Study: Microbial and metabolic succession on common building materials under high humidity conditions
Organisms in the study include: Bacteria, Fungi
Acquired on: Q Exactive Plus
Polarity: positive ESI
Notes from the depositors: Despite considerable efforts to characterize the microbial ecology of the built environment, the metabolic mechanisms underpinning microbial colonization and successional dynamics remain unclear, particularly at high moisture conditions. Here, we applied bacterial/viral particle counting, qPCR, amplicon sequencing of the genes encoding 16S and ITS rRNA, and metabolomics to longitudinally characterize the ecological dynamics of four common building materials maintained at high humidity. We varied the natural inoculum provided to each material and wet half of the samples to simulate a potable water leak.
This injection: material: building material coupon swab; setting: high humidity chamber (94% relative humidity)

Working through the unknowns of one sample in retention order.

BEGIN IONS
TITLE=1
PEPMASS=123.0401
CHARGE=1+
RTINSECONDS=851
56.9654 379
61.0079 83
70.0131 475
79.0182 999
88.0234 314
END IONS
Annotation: Reads as magnesium adduct ion (MgC4H7N2O+). This scan alone may not settle the call. (p = 0.73)

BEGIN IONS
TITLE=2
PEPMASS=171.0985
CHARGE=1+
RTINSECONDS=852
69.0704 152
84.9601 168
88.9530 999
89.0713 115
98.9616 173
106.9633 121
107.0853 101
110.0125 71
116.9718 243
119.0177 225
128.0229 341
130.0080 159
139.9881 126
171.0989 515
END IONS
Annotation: The ion is C7H16NaO3+. Another ion of the same compound would help confirm this. Much of the strong signal is not assigned to this ion.

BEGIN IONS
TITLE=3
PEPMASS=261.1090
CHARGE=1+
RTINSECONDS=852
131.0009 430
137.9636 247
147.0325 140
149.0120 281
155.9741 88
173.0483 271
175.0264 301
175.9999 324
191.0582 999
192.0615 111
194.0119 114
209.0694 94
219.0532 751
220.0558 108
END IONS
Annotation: The ion is C13H18NaO4+. Another ion of the same compound would help confirm this. Much of the strong signal is not assigned to this ion.

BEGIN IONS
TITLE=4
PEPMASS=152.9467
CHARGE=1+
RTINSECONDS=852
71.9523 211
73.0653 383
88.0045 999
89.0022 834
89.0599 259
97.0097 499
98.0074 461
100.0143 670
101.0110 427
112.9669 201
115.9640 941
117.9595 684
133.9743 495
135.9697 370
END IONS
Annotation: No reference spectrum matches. No confident formula.

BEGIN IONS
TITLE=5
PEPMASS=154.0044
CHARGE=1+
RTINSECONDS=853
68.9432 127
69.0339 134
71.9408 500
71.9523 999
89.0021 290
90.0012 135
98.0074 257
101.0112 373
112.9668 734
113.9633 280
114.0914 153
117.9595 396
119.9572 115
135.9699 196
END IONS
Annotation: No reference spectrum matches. No confident formula.

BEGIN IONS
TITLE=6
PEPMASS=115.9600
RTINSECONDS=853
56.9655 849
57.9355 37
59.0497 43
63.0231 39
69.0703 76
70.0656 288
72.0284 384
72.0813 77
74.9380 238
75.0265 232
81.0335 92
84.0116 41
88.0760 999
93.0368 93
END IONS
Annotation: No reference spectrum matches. No confident formula.

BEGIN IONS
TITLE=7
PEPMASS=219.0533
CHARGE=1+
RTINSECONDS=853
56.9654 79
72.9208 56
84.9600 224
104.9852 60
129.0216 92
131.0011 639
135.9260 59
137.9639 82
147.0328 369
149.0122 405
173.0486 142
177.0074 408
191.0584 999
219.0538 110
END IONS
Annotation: Reads as calcium adduct ion (CaC7H15O5+). (p = 0.91)

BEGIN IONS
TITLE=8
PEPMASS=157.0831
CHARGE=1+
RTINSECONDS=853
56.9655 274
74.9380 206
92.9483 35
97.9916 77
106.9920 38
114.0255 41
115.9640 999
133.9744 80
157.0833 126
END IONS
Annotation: Tentative composition C6H14NaO3+. Another ion of the same compound would help confirm this. Much of the strong signal is not assigned to this ion.
